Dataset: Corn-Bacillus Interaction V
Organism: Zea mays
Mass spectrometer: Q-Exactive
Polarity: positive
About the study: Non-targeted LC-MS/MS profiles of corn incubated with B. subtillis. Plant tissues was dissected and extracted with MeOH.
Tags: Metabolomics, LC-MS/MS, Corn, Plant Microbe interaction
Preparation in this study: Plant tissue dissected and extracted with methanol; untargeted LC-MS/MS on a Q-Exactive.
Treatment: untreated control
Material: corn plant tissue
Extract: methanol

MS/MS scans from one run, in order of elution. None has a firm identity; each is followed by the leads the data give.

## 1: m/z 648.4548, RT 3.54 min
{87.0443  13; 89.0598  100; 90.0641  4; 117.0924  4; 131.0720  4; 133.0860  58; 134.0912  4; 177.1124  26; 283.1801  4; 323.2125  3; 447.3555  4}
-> Fragment formulas: 177.1124 C8H17O4+, 133.0860 C6H13O3+, 89.0598 C4H9O2+, 87.0443 C4H7O2+. C30H66NO13+; most likely C30H62O13 as [M+NH4]+. No structure assigned.
Chance of each structure for C30H62O13 [M+NH4]+: CC(CO)OCC(C)OCC(C)OCC(C)OCC(C)OCC(C)OCCOCCOCCOCCOCCOCCO (in silico) 0.10; CCCCCCOCCOCCOCCOCCOCCOCCOCCOCCOCCOCCOCCOCCO 0.03; something else 0.87

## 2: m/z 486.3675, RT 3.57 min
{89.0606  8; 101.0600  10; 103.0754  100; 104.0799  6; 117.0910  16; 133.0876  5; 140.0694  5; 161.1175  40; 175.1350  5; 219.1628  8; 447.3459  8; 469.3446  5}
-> C23H52NO9+; most likely C23H48O9 as [M+NH4]+. No structure assigned. This scan alone may not settle the call.

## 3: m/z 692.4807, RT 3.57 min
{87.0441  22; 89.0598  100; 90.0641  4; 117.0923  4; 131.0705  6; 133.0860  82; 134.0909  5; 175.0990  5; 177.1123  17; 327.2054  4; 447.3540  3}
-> Peaks explained: 177.1123 C8H17O4+, 133.0860 C6H13O3+, 131.0705 C6H11O3+, 89.0598 C4H9O2+, 87.0441 C4H7O2+. Ion formula probably C32H70NO14+.
Chance of each structure for C32H66O14 [M+NH4]+: CC(CO)OCC(C)OCC(C)OCC(C)OCC(C)OCC(C)OCCOCCOCCOCCOCCOCCOCCO (in silico) 0.10; something else 0.90

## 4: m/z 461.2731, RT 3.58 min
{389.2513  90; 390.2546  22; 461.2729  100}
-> C21H42NaO9+; most likely C21H42O9 as [M+Na]+. No structure assigned.
Chance of each structure for C21H42O9 [M+Na]+: CC(O)COC(C)COC(C)COC(C)COC(C)COC(C)COCCC(=O)O 0.24; CC(O)COC(C)COC(C)COC(C)COC(C)COC(C)COC(C)C(=O)O (in silico) 0.11; something else 0.65

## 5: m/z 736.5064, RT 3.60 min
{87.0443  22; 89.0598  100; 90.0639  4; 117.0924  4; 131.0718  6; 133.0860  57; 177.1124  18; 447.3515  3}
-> C34H74NO15+; most likely C34H70O15 as [M+NH4]+. No structure assigned. Class: Organooxygen compounds. This scan alone may not settle the call.
Chance of each structure for C34H70O15 [M+NH4]+: CCCCCCOCCOCCOCCOCCOCCOCCOCCOCCOCCOCCOCCOCCOCCOCCO (in silico) 0.13; something else 0.87

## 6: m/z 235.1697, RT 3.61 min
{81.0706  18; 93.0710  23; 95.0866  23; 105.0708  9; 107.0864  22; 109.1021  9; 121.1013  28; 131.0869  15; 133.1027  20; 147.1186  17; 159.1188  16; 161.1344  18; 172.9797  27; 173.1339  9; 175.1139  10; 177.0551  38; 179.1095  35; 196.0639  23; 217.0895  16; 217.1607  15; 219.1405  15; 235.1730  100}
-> Low-mass fragments fit 121.1013 C9H13+, 109.1021 C8H13+, 107.0864 C8H11+, 105.0708 C8H9+, 81.0706 C6H9+. Formula: undetermined. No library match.

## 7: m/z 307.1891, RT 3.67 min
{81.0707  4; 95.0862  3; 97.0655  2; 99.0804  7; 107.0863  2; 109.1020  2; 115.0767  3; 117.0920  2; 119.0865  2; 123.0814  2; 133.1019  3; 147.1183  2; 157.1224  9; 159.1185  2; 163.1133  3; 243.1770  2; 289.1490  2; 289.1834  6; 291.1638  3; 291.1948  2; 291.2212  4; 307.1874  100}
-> Low-mass fragments fit 123.0814 C8H11O+, 117.0920 C6H13O2+, 107.0863 C8H11+, 95.0862 C7H11+, 81.0707 C6H9+. Formula: undetermined. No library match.

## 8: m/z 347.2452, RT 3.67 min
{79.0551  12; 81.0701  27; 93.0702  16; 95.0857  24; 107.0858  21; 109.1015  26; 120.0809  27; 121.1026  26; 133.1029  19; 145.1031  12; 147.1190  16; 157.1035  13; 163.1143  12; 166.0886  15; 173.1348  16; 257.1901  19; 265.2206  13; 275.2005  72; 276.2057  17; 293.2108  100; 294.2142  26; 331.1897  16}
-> Low-mass fragments fit 120.0809 C8H10N+, 109.1015 C8H13+, 107.0858 C8H11+, 95.0857 C7H11+, 81.0701 C6H9+. Often a marker: 120.0809 (phenylalanine immonium); isomers are possible. Formula: undetermined. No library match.

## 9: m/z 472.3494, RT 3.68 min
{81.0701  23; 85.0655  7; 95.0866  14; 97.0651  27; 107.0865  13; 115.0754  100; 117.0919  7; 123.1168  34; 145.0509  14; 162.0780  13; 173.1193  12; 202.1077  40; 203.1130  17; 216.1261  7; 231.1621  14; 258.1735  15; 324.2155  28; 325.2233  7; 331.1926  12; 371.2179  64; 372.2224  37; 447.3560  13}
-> Low-mass fragments fit 123.1168 C9H15+, 117.0919 C6H13O2+, 97.0651 C6H9O+, 85.0655 C5H9O+, 81.0701 C6H9+. Formula: undetermined. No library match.

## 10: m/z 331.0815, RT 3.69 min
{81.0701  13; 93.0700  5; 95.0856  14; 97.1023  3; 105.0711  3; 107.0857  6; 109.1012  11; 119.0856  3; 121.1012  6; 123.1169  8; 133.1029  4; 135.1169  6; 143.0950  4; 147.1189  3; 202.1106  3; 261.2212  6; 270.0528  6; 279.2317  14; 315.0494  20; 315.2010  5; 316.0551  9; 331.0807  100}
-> Peaks explained: 315.0494 C16H11O7+, 93.0700 C7H9+, 81.0701 C6H9+. Ion formula probably C17H15O7+.

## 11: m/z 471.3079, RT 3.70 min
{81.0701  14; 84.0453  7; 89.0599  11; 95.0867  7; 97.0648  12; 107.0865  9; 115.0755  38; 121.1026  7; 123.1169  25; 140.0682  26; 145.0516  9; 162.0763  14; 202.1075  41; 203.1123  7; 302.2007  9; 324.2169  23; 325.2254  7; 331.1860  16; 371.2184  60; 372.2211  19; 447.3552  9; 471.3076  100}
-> Ion formula probably C24H43N2O7+. This scan alone may not settle the call.

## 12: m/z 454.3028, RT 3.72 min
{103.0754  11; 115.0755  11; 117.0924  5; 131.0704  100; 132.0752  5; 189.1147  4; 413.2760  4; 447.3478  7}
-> Assigned ions: 131.0704 C6H11O3+, 115.0755 C6H11O2+. Ion formula probably C21H44NO9+.

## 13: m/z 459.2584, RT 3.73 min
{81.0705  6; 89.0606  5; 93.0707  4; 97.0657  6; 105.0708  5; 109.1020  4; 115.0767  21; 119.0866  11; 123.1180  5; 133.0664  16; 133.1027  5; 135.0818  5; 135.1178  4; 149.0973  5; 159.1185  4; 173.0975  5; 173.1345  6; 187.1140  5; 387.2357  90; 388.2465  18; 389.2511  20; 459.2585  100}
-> Low-mass fragments fit 105.0708 C8H9+, 97.0657 C6H9O+, 89.0606 C4H9O2+, 81.0705 C6H9+. Formula: undetermined. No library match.

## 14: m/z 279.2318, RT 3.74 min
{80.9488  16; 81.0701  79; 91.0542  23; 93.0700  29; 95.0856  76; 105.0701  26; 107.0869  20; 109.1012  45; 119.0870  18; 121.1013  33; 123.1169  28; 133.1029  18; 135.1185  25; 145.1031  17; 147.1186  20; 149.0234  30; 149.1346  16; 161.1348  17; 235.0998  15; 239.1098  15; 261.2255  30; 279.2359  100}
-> Low-mass fragments fit 121.1013 C9H13+, 109.1012 C8H13+, 95.0856 C7H11+, 93.0700 C7H9+, 81.0701 C6H9+. Ranked ion formulas (unconfirmed): C18H31O2+ (49% of fragment height). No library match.

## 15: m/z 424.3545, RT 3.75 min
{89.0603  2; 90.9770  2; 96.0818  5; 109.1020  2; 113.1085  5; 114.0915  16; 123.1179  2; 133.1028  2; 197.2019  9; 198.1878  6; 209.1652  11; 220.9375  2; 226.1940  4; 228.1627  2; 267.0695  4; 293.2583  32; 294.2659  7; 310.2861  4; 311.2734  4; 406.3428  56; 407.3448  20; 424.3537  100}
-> Mass differences fit H2O to 406.3428. Peaks explained: 406.3428 C24H44N3O2+, 293.2583 C18H33N2O+, 209.1652 C12H21N2O+, 114.0915 C6H12NO+. C24H46N3O3+; most likely C24H45N3O3 as [M+H]+. No structure assigned.

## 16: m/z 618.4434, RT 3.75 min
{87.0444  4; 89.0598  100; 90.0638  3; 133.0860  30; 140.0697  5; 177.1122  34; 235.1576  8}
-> Fragments: 177.1122 C8H17O4+, 133.0860 C6H13O3+, 89.0598 C4H9O2+. C29H64NO12+; most likely C29H60O12 as [M+NH4]+. No structure assigned.
Chance of each structure for C29H60O12 [M+NH4]+: CC(CO)OCC(C)OCC(C)OCC(C)OCC(C)OCC(C)OCC(C)OCCOCCOCCOCCO (in silico) 0.10; something else 0.90

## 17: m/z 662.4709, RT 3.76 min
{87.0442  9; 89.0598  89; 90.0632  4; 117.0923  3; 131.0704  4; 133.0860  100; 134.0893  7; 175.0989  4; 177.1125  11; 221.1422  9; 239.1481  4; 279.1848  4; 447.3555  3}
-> Assigned ions: 239.1481 C10H23O6+, 177.1125 C8H17O4+, 133.0860 C6H13O3+, 131.0704 C6H11O3+, 89.0598 C4H9O2+, 87.0442 C4H7O2+. C31H68NO13+; most likely C31H64O13 as [M+NH4]+. No structure assigned.
Chance of each structure for C31H64O13 [M+NH4]+: CCCCCCCOCCOCCOCCOCCOCCOCCOCCOCCOCCOCCOCCOCCO 0.19; CC(CO)OCC(C)OCC(C)OCC(C)OCC(C)OCC(C)OCC(C)OCCOCCOCCOCCOCCO (in silico) 0.07; something else 0.74

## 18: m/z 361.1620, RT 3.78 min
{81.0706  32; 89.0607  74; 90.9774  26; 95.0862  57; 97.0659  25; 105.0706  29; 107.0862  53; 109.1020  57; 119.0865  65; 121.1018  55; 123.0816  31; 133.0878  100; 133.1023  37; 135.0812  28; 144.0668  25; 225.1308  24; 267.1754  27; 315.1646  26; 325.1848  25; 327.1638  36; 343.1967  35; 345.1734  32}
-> Mass differences fit HCl to 325.1848. Low-mass fragments fit 121.1018 C9H13+, 109.1020 C8H13+, 107.0862 C8H11+, 95.0862 C7H11+, 89.0607 C4H9O2+. Often a marker: 89.0607 (polyethylene glycol unit); isomers are possible. Formula: undetermined. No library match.

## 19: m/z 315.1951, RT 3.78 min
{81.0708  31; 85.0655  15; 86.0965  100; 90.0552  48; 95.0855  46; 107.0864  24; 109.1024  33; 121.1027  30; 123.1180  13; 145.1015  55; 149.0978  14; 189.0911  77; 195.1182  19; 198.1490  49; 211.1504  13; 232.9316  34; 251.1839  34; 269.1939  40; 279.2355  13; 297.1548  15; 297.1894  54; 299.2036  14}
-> Low-mass fragments fit 145.1015 C11H13+, 95.0855 C7H11+, 90.0552 C3H8NO2+, 86.0965 C5H12N+, 81.0708 C6H9+. Often a marker: 86.0965 (leucine or isoleucine immonium); isomers are possible. Formula: undetermined. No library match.

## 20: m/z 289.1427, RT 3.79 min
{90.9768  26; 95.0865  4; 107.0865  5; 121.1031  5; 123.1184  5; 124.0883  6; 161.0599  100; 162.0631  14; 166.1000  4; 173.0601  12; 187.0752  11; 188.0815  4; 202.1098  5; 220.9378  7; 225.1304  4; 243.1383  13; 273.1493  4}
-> Tentatively CC1(C(=O)O)CCCC2(C)c3ccc(O)cc3C(=O)CC12 (C17H20O4, [M+H]+). This scan alone may not settle the call.
Chance of each structure for C17H20O4 [M+H]+: CC1(C(=O)O)CCCC2(C)c3ccc(O)cc3C(=O)CC12 0.51; something else 0.49

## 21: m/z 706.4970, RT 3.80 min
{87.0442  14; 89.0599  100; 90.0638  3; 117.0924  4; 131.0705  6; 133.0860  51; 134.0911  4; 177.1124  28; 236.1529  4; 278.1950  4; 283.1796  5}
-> Main product ions: 177.1124 C8H17O4+, 133.0860 C6H13O3+, 89.0599 C4H9O2+. Ion formula probably C33H72NO14+.

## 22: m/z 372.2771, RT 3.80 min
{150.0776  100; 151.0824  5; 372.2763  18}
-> Ion formula probably C20H38NO5+. This scan alone may not settle the call.
